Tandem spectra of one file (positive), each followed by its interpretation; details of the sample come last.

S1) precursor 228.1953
56.9641:6 60.0448:6[C2H6NO+] 65.0385:27[C5H5+] 66.0331:6[C4H4N+] 67.0541:100[C5H7+] 69.0692:7[C5H9+] 71.0484:9[C4H7O+] 77.0380:7[C6H5+] 79.0541:31[C6H7+] 81.0701:36[C6H9+] 82.0722:7 83.0874:6 84.0822:8 91.0544:27[C7H7+] 93.0692:8[C7H9+] 94.0736:5 95.0856:51[C7H11+] 104.0508:4 105.0441:4 105.0733:5 107.0611:5 109.0727:7 109.1005:11[C8H13+] 123.1238:5 128.0633:5 131.0844:6 135.0812:9 136.0355:6 143.0853:6 148.0865:10 157.0759:5 165.0681:5 169.0634:5 173.1081:4 189.1172:5 201.0789:5
Result: Best ion formula, uncertain: C13H26NO2+. Elutes at 7.7 min.

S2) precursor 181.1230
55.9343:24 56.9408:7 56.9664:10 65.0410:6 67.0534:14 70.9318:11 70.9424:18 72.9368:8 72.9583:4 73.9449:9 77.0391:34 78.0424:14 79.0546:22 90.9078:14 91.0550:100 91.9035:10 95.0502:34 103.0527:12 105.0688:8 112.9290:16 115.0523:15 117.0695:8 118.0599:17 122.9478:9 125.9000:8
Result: Likely formula C11H16O2 ([M+H]+, ion C11H17O2+). Elutes at 7.8 min.

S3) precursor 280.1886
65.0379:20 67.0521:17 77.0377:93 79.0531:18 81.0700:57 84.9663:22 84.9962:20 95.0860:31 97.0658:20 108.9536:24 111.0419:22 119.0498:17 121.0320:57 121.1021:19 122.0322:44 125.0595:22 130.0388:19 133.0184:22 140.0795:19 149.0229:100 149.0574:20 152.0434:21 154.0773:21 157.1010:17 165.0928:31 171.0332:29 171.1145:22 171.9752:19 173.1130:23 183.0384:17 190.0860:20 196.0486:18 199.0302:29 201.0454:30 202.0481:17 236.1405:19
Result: Best ion formula, uncertain: C14H27NNaO3+. Another ion of the same compound would help confirm this. Elutes at 7.8 min.

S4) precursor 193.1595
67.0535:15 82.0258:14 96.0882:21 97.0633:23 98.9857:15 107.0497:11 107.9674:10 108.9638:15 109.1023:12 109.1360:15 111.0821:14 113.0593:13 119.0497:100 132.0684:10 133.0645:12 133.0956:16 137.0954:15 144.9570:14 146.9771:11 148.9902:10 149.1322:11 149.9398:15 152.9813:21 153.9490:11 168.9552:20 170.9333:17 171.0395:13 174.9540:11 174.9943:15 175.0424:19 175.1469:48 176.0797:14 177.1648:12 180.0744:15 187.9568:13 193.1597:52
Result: Best ion formula, uncertain: C13H21O+. A better scan would help confirm this. Elutes at 7.8 min.

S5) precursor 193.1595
63.0238:10[C5H3+] 65.0388:17[C5H5+] 67.9328:7 71.0323:8 77.0380:25[C6H5+] 77.0606:7 78.0454:11 79.0538:17[C6H7+] 80.0570:8 81.0337:20[C5H5O+] 81.0449:7 81.0766:13 82.9426:11 90.0496:13 90.9040:10 90.9495:10 91.0547:100[C7H7+] 92.0583:8 95.0474:14 101.9487:10 105.0481:17 105.0736:7 107.0497:87[C7H7O+] 108.0537:12 108.9104:13 109.0670:7 118.0462:11 118.9141:13 119.0600:12 131.0480:13 131.0637:20 132.0558:10 132.0690:7 134.9920:10 135.0434:19 180.9129:10
Result: Best ion formula, uncertain: C13H21O+. Elutes at 7.8 min.

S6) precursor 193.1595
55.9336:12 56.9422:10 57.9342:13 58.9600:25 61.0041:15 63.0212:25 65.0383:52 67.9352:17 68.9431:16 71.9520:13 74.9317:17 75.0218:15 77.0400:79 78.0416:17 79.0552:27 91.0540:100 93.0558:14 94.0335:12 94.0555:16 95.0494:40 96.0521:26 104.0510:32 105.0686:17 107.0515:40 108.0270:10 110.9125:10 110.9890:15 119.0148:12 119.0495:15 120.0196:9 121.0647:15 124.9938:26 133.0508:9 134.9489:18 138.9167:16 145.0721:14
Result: Best ion formula, uncertain: C13H21O+. Some main peaks are unassigned, so the spectrum may be mixed. Elutes at 7.8 min.

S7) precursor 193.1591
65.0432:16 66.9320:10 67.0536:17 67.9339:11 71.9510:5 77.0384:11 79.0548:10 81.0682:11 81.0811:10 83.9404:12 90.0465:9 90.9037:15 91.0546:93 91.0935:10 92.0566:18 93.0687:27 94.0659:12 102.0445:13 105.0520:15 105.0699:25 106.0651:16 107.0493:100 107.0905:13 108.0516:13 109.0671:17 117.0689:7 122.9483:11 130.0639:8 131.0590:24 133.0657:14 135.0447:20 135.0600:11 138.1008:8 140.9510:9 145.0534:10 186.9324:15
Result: Best ion formula, uncertain: C13H21O+. Some main peaks are unassigned, so the spectrum may be mixed. Elutes at 7.9 min.

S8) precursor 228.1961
65.0386:19[C5H5+] 67.0546:100[C5H7+] 68.0586:4 69.0700:13[C5H9+] 72.0435:4[C3H6NO+] 77.0386:20[C6H5+] 79.0544:44[C6H7+] 80.0554:7 81.0697:70[C6H9+] 82.0731:7 91.0549:21[C7H7+] 93.0702:14[C7H9+] 95.0484:7[C6H7O+] 95.0860:53[C7H11+] 96.0898:4 105.0685:5 109.1021:8[C8H13+]
Result: Best ion formula, uncertain: C13H26NO2+. A better scan would help confirm this. Elutes at 7.9 min.

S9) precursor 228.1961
65.0387:16[C5H5+] 66.0458:6 67.0546:100[C5H7+] 68.0565:5 69.0699:12[C5H9+] 72.0441:16[C3H6NO+] 77.0387:29[C6H5+] 79.0545:58[C6H7+] 80.0585:5 81.0704:49[C6H9+] 82.0722:8 90.9019:5 91.0547:15[C7H7+] 92.0622:5 93.0697:11[C7H9+] 95.0855:24[C7H11+] 104.0603:4 105.0439:6 105.0697:7[C8H9+]
Result: Likely formula C13H25NO2 ([M+H]+, ion C13H26NO2+). A better scan would help confirm this. Elutes at 7.9 min.

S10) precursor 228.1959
65.0385:10[C5H5+] 67.0543:100[C5H7+] 68.0570:7 69.0698:13[C5H9+] 77.0386:12[C6H5+] 79.0547:50[C6H7+] 81.0699:68[C6H9+] 83.0859:6[C6H11+] 91.0547:23[C7H7+] 93.0701:12[C7H9+] 95.0856:55[C7H11+] 96.0894:4 105.0700:9[C8H9+] 109.1015:6[C8H13+]
Result: Best ion formula, uncertain: C13H26NO2+. A better scan would help confirm this. Elutes at 8.0 min.

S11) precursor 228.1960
65.0386:26[C5H5+] 67.0544:100[C5H7+] 68.0571:5 69.0703:12[C5H9+] 72.0438:10[C3H6NO+] 77.0384:34[C6H5+] 79.0543:57[C6H7+] 81.0696:55[C6H9+] 91.0548:19[C7H7+] 93.0700:7[C7H9+] 95.0491:7[C6H7O+] 95.0850:14[C7H11+]
Result: Likely formula C13H25NO2 ([M+H]+, ion C13H26NO2+). Elutes at 8.0 min.

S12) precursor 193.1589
81.0733:3 83.0854:3[C6H11+] 85.0640:3[C5H9O+] 93.0676:3 95.0853:13[C7H11+] 97.0688:5 99.0796:4[C6H11O+] 105.0741:3 109.1004:6[C8H13+] 111.0841:4 121.1020:7[C9H13+] 122.1082:4 125.0977:5 133.0627:7 133.1007:9[C10H13+] 135.0419:3 137.1002:6 147.0829:3 147.1170:10[C11H15+] 148.0322:2 149.0197:3 149.1319:14[C11H17+] 151.0789:3 152.0925:3 152.9330:3 165.1625:3 168.9208:3 168.9414:2 170.9455:3 172.9576:3 175.1491:33[C13H19+] 175.1795:4 176.1502:14 176.1667:3 177.1619:5 193.1581:100[precursor]
Result: Best ion formula, uncertain: C13H21O+. Possibly formed in the source. Elutes at 8.0 min.

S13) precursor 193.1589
56.9638:7 64.0308:13[C5H4+•] 64.9282:8 65.0384:55[C5H5+] 67.0542:39[C5H7+] 67.9365:14 68.0560:14 77.0375:100 78.0336:16 79.0552:30[C6H7+] 80.0576:11 81.0334:14[C5H5O+] 81.0461:8 81.0691:8[C6H9+] 90.0456:16[C7H6+•] 91.0548:45[C7H7+] 95.0493:24[C6H7O+] 95.0853:10[C7H11+] 96.0517:13 105.0447:8 105.0747:6 107.0483:7[C7H7O+] 108.9209:11 116.9295:8 145.0763:6
Result: Best ion formula, uncertain: C13H21O+. Possibly formed in the source. Elutes at 8.0 min.

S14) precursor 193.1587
67.0546:3[C5H7+] 81.0693:6[C6H9+] 93.0714:4 95.0540:3 95.0890:13 107.9678:3 109.1008:8[C8H13+] 110.0608:2 111.0785:3 118.9441:3 119.0878:4 123.0801:3[C8H11O+] 132.9038:2 133.0625:2 133.1016:7[C10H13+] 133.9248:4 135.0823:2 135.1157:5 137.0806:3 149.1319:7[C11H17+] 151.0990:4 151.1765:3 151.9588:2 153.9353:3 165.1259:3 170.9120:2 174.9560:2 175.0170:2 175.1478:34[C13H19+] 176.1598:6 177.0531:3 177.0744:4 177.1126:2 177.1713:3 184.0907:3 193.1589:100[precursor]
Result: Best ion formula, uncertain: C13H21O+. Elutes at 8.0 min.
Candidates for C13H20O [M+H]+, with the chance of each: Edulan II, CC1CC=C2C(C)(C)CC=CC2(C)O1 10%; 6,7,8a-trimethyl-2,3,4,4a,5,8-hexahydronaphthalen-1-one, CC1=C(C)CC2(C)C(=O)CCCC2C1 7%; 4,4,7-trimethyl-2,3,4a,5,8,8a-hexahydronaphthalen-1-one, CC1=CCC2C(C1)C(=O)CCC2(C)C 5%; none of these 78%

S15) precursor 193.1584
51.0119:7 56.9410:13 62.0160:7 63.0313:9 66.9382:5 67.0535:8[C5H7+] 74.9329:9 77.0389:100[C6H5+] 78.0340:12 79.0541:45[C6H7+] 81.0709:25[C6H9+] 88.0041:10 89.0380:9[C7H5+] 90.9054:9 91.0607:34 92.0579:10 92.9000:7 93.0698:7[C7H9+] 95.0497:61[C6H7O+] 103.0541:10[C8H7+] 103.0661:9 105.0443:15 106.0453:16 106.0669:5 107.0574:12 116.0493:7 116.0638:10 117.0760:11 152.0569:7
Result: Best ion formula, uncertain: C13H21O+. Elutes at 8.1 min.

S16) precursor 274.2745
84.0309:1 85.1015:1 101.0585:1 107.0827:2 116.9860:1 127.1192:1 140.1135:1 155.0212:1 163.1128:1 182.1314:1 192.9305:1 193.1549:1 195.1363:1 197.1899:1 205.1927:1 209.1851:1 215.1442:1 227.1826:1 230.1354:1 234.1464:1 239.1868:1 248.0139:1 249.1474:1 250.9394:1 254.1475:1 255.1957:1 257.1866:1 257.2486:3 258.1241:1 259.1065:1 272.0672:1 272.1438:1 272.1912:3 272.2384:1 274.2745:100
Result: Best ion formula, uncertain: C16H36NO2+. Elutes at 8.1 min.

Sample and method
MS platform: impact
Run details: method: RP UPLC C18, Bruker impact II qTOF; run type: blank
Data set: qTOF data for P. camemberti grown with E. coli or P. psychrophila
Repository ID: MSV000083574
